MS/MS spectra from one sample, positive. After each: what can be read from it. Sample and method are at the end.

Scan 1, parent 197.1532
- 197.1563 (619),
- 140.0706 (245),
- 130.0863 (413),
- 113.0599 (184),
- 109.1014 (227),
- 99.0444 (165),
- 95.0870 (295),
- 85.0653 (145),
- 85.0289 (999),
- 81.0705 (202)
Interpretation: Fragments with one fitting formula: 113.0599 C6H9O2+, 109.1014 C8H13+, 99.0444 C5H7O2+, 85.0653 C5H9O+, 85.0289 C4H5O2+, 81.0705 C6H9+. Elutes at 188 s.

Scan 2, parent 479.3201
- 369.2621 (368) C21H37O5+,
- 145.0494 (926) C6H9O4+,
- 127.0406 (279),
- 109.0286 (261) C6H5O2+,
- 97.1026 (233),
- 97.0288 (205) C5H5O2+,
- 95.0859 (289) C7H11+,
- 85.0289 (999) C4H5O2+,
- 81.0712 (210),
- 81.0340 (213) C5H5O+
Interpretation: Likely formula C24H46O9 ([M+H]+, ion C24H47O9+). Estimated probability 0.77. Elutes at 186 s.

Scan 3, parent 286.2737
- 286.2738 (130) C17H36NO2+ (precursor),
- 241.2715 (234),
- 240.2682 (999) C16H34N+ (CH2O2 lost)
Interpretation: Likely formula C17H35NO2 ([M+H]+, ion C17H36NO2+). Class: Carboxylic acids and derivatives. Estimated probability 0.75. Elutes at 189 s.
Ranked candidates for C17H35NO2 [M+H]+: 2-(pentylamino)dodecanoic acid, CCCCCCCCCCC(NCCCCC)C(=O)O: 26% | 2-(propylamino)tetradecanoic acid, CCCCCCCCCCCCC(NCCC)C(=O)O: 9% | 2-(ethylamino)pentadecanoic acid, CCCCCCCCCCCCCC(NCC)C(=O)O: 9% | 2-(dodecylamino)pentanoic acid, CCCCCCCCCCCCNC(CCC)C(=O)O: 7% | 2-(dodecylamino)-3-methylbutanoic acid, CCCCCCCCCCCCNC(C(=O)O)C(C)C: 4% | something else: 45%

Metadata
Organism: Rothia sp.
Acquired on: Q-Exactive
Study design: Non-targeted LC-MS/MS profiling of methanol extracts from two Rothia isolates, with an agar blank, to look at their metabolites including valinomycin. The design compares two isolates.
Preparation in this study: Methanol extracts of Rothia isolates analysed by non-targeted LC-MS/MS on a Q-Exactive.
Strain: isolate 4
Extract: methanol
Project: Rothia Isolates
Keywords: Metabolic profile, Rothia, Valinomycin, non-targeted LC-MS/MS
